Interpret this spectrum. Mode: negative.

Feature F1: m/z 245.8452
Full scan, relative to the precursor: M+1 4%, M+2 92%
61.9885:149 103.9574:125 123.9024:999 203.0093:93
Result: Reads as inorganic or metal-containing ion. A better scan would help confirm this. Retention time: 6.5 min. Collision energy 77.

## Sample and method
Mass spectrometer: Thermo Orbitrap Exploris 240
Run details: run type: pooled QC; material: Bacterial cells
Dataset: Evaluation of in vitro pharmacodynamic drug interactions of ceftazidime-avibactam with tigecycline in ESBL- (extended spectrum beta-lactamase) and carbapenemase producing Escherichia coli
